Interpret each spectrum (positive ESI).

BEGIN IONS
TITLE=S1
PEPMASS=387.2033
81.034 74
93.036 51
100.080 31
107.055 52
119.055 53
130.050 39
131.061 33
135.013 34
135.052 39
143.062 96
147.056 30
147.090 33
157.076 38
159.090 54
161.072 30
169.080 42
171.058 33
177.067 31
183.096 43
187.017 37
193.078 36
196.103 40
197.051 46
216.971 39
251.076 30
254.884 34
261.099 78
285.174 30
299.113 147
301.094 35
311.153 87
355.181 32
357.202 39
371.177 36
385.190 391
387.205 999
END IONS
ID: By mass alone: 157.076 C10H9N2+, 130.050 C5H8NO3+, 81.034 C5H5O+. No formula scored well. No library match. It comes off at 203 s.

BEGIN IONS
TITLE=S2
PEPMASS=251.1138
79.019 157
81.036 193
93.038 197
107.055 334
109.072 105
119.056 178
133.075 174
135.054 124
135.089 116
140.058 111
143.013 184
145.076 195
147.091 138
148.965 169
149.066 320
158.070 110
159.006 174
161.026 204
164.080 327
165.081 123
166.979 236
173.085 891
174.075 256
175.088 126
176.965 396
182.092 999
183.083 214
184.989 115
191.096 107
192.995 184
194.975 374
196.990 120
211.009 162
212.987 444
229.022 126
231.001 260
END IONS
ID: By mass alone: 145.076 C9H9N2+. No formula scored well. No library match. It comes off at 256 s.

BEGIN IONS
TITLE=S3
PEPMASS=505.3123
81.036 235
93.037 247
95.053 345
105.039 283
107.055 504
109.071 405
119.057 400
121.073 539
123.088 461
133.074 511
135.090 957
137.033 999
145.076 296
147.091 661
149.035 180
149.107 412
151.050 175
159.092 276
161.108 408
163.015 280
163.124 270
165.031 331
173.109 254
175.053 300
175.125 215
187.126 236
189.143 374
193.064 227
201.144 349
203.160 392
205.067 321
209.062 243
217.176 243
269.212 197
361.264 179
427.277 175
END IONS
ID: By mass alone: 163.124 C10H15N2+, 161.108 C10H13N2+, 159.092 C10H11N2+, 151.050 C7H7N2O2+, 149.107 C9H13N2+, 147.091 C9H11N2+, 145.076 C9H9N2+. Commonly read as 159.092 (tryptophan immonium), though other structures fit. No formula scored well. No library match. It comes off at 300 s.

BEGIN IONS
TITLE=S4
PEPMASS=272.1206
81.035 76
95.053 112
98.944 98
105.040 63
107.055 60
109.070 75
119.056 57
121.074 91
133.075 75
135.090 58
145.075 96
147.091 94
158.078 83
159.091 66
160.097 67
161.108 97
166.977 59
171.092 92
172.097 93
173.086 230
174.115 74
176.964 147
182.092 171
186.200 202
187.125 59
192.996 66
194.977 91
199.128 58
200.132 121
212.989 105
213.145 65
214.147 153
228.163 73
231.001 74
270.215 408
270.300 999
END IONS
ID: By mass alone: 172.097 C8H14NO3+, 171.092 C11H11N2+, 160.097 C7H14NO3+, 159.091 C10H11N2+. No formula scored well. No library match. It comes off at 301 s.

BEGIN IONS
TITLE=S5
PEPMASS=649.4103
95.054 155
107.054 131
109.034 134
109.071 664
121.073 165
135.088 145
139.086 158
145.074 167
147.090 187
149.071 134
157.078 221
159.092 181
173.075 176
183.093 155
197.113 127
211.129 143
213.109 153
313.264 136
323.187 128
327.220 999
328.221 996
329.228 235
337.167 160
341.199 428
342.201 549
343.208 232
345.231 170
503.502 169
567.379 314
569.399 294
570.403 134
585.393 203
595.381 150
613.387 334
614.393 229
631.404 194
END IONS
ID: Losses from the precursor: 2 H2O to 613.387, CH2O2 + H2O to 585.393. By mass alone: 159.092 C10H11N2+. Commonly read as 159.092 (tryptophan immonium), though other structures fit. No formula scored well. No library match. It comes off at 313 s.

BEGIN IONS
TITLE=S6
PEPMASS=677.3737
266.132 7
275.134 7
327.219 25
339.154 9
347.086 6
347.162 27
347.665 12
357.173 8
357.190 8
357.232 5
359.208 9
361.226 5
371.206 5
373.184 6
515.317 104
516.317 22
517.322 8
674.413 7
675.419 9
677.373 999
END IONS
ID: Best ion formula, uncertain: C31H58NaO14+. It comes off at 316 s.

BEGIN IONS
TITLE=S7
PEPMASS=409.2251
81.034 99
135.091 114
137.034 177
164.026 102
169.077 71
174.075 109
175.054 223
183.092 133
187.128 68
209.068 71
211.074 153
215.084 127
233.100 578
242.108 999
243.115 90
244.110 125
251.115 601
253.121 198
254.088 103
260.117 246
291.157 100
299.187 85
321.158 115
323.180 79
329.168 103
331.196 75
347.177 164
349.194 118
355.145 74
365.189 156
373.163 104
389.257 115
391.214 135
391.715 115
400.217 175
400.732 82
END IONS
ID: Losses from the precursor: H2O to 391.214. By mass alone: 135.091 C8H11N2+. No formula scored well. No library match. It comes off at 328 s.

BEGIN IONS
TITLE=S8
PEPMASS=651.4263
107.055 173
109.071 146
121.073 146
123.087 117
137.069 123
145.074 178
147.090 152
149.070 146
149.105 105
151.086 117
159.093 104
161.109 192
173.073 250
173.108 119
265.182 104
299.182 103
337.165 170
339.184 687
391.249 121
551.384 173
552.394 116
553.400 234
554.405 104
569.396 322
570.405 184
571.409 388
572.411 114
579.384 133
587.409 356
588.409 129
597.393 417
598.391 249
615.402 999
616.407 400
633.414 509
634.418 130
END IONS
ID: Losses from the precursor: H2O to 633.414, 2 H2O to 615.402, 3 H2O to 597.393, CH2O2 + H2O to 587.409. No formula scored well. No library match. It comes off at 331 s.

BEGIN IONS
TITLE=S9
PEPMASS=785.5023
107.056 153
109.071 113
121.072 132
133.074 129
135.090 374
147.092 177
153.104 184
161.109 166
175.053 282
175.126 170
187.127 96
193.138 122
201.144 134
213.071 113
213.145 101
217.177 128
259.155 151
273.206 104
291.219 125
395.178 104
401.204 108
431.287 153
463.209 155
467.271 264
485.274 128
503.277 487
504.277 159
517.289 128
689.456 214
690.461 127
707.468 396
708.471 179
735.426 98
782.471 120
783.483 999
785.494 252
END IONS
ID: By mass alone: 147.092 C9H11N2+. No formula scored well. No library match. It comes off at 362 s.

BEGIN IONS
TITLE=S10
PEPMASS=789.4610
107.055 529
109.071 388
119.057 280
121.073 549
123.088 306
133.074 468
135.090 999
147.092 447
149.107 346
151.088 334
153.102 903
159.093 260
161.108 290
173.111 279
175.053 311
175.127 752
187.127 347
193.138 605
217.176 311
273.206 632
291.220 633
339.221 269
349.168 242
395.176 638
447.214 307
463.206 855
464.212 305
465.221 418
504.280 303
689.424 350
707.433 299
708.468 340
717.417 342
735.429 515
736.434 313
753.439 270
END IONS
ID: Losses from the precursor: 2 H2O to 753.439, 3 H2O to 735.429. By mass alone: 153.102 C8H13N2O+, 149.107 C9H13N2+, 147.092 C9H11N2+. No formula scored well. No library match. It comes off at 364 s.

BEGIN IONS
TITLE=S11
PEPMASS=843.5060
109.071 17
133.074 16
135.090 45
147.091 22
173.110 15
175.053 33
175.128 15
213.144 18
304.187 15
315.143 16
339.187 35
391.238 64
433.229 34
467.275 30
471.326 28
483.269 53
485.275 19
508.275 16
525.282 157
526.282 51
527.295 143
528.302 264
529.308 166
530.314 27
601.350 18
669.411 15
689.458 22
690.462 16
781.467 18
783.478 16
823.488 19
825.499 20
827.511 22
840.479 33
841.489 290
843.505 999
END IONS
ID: By mass alone: 147.091 C9H11N2+. No formula scored well. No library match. It comes off at 393 s.

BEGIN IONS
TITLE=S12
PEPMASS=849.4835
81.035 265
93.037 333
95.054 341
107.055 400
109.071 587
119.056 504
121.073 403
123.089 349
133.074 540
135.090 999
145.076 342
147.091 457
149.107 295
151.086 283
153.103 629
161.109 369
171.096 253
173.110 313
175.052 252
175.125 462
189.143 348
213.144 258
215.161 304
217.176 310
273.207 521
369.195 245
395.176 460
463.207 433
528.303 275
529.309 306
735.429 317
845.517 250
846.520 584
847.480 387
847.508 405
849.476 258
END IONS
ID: By mass alone: 153.103 C8H13N2O+, 149.107 C9H13N2+, 147.091 C9H11N2+, 145.076 C9H9N2+. No formula scored well. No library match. It comes off at 395 s.

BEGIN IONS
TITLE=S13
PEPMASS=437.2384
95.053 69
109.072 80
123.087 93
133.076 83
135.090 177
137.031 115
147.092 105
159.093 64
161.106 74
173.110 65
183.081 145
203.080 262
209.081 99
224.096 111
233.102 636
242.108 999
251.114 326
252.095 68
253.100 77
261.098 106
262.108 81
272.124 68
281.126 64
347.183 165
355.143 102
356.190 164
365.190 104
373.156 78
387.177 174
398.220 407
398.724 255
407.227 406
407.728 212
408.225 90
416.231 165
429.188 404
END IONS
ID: Losses from the precursor: CH2O to 407.227. By mass alone: 147.092 C9H11N2+, 133.076 C8H9N2+. No formula scored well. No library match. It comes off at 406 s.

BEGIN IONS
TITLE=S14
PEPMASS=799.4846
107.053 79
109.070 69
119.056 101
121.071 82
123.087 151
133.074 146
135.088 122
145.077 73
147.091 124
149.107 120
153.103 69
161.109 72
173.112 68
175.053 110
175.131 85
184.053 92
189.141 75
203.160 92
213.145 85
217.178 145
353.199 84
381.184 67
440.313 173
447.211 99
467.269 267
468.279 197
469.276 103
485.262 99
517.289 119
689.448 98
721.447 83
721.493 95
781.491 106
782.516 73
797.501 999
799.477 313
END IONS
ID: By mass alone: 149.107 C9H13N2+, 147.091 C9H11N2+. No formula scored well. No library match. It comes off at 419 s.

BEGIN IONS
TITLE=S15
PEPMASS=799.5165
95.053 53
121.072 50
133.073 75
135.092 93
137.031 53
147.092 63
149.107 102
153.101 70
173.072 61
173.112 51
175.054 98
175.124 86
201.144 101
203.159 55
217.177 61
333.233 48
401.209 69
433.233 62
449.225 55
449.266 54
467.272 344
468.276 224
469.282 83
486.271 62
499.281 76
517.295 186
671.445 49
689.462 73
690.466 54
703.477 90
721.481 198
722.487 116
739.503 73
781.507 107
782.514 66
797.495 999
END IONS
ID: By mass alone: 149.107 C9H13N2+, 135.092 C8H11N2+. No formula scored well. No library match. It comes off at 423 s.

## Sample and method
Species: Sarcophyton glaucum
Acquired on: maXis
Sample: latitude and longitude as deposited: 7.27 N, 134.53 E; strain: S. glaucum clade F; material: soft coral crude extract; extract: dichloromethane-methanol (1:1); setting: Short Drop-Off; method: C18 reverse phase, ESI positive, maXis
Title: Sarcophyton coral samples from Palau
